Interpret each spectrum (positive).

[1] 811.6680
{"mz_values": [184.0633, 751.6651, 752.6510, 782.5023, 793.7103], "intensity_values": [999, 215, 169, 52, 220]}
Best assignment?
Probably SM 42:3;O2, C47H91N2O6P, as [M+H]+. This scan alone may not settle the call. Eluted at 22.7 min.
Assigned peaks: 184.0633: C11H8N2O+•

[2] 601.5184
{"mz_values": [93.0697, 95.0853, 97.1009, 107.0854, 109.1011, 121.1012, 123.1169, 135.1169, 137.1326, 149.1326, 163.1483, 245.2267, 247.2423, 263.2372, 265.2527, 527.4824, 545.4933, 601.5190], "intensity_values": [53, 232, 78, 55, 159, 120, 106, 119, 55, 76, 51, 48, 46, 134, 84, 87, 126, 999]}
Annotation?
Best ion formula, uncertain: C39H69O4+. Eluted at 22.5 min.
Assigned peaks: 93.0697: C7H9+; 95.0853: C7H11+; 97.1009: C7H13+; 107.0854: C8H11+; 109.1011: C8H13+; 121.1012: C9H13+; 123.1169: C9H15+; 135.1169: C10H15+; 137.1326: C10H17+; 149.1326: C11H17+; 163.1483: C12H19+; 245.2267: C18H29+; 247.2423: C18H31+; 263.2372: C18H31O+; 265.2527: C18H33O+; 527.4824: C36H63O2+ loss of C3H6O2; 545.4933: C36H65O3+ loss of C3H4O; 601.5190: precursor

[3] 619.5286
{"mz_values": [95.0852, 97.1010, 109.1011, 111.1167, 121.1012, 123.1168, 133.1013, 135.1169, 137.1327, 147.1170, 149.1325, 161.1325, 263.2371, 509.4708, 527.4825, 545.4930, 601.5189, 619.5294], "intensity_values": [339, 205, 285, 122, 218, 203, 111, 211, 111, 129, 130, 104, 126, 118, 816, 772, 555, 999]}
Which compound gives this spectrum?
Likely formula C39H70O5 ([M+H]+, ion C39H71O5+). Eluted at 22.6 min.
Assigned peaks: 95.0852: C7H11+; 97.1010: C7H13+; 109.1011: C8H13+; 111.1167: C8H15+; 121.1012: C9H13+; 123.1168: C9H15+; 133.1013: C10H13+; 135.1169: C10H15+; 137.1327: C10H17+; 147.1170: C11H15+; 149.1325: C11H17+; 161.1325: C12H17+; 263.2371: C18H31O+; 509.4708: C36H61O+; 527.4825: C36H63O2+ loss of C3H8O3; 545.4930: C36H65O3+ loss of C3H6O2; 601.5189: C39H69O4+ loss of H2O; 619.5294: precursor

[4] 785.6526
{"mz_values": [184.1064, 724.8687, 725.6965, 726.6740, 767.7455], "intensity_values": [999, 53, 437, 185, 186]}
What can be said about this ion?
Best ion formula, uncertain: C45H90N2O6P+. Some main peaks are unassigned, so the spectrum may be mixed. Eluted at 22.6 min.

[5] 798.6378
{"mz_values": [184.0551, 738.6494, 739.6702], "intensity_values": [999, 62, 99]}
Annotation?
Best ion formula, uncertain: C46H89NO7P+. This scan alone may not settle the call. Some main peaks are unassigned, so the spectrum may be mixed. Eluted at 22.5 min.

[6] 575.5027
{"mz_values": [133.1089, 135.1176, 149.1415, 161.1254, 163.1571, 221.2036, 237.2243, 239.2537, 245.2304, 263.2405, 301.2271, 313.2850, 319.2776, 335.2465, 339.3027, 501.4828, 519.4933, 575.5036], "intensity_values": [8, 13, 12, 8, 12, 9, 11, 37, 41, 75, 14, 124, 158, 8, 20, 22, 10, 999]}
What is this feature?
Best ion formula, uncertain: C37H67O4+. This scan alone may not settle the call. Eluted at 22.4 min.

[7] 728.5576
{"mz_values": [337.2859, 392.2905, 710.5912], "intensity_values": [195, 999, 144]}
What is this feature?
Tentatively the lipid PE 36:1 (C41H80NO8P, [M+H-H2O]+). This scan alone may not settle the call. Eluted at 22.1 min.
Assigned peaks: 337.2859: C18H42O3P+; 392.2905: C24H40O4+•

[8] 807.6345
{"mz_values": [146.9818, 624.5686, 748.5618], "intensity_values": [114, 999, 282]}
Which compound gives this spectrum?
Tentatively the lipid SM 40:2;O2 (C45H89N2O6P, [M+Na]+). Eluted at 22.5 min.
Assigned peaks: 146.9818: C2H5NaO4P+; 624.5686: C40H75NNaO2+; 748.5618: C42H80NNaO6P+ loss of C3H9N

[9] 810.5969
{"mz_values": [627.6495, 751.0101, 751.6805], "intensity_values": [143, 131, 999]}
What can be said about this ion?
Composition C44H86NNaO8P+; not identified further. This scan alone may not settle the call. Some main peaks are unassigned, so the spectrum may be mixed. Eluted at 22.0 min.

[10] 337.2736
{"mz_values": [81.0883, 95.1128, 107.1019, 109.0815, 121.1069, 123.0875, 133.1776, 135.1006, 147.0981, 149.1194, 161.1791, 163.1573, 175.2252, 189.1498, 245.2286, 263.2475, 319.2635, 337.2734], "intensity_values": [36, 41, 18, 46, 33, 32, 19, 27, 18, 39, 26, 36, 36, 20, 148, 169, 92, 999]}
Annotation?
Best ion formula, uncertain: C21H37O3+. Eluted at 22.5 min.

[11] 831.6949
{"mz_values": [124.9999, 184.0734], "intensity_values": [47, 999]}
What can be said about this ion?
Likely formula C47H95N2O7P ([M+H]+, ion C47H96N2O7P+). Eluted at 22.6 min.
Assigned peaks: 124.9999: C2H6O4P+; 184.0734: C5H15NO4P+

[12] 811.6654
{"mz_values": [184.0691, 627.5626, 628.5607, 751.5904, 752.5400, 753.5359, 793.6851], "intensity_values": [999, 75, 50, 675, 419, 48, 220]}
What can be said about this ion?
Composition C47H92N2O6P+; not identified further. This scan alone may not settle the call. Eluted at 22.2 min.

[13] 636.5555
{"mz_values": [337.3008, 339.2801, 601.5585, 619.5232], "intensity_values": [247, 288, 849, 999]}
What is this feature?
Composition C39H74NO5+; not identified further. This scan alone may not settle the call. Eluted at 22.7 min.

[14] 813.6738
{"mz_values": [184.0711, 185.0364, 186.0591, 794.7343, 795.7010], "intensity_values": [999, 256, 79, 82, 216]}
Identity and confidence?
Best ion formula, uncertain: C47H92N2O6P+. What was isolated is the M+2 isotope of that ion. Eluted at 22.3 min.

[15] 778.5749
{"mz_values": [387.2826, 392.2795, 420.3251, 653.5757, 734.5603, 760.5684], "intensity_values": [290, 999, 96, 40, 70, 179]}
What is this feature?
Composition C45H81NO7P+; not identified further. Likely class: Glycerophospholipids. This scan alone may not settle the call. Eluted at 22.5 min.
Assigned peaks: 392.2795: C23H38NO4+

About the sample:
Mass spectrometer: LTQ Velos ETD
Run type: pooled QC
Method: LC-MS/MS lipidomics positive mode
Study: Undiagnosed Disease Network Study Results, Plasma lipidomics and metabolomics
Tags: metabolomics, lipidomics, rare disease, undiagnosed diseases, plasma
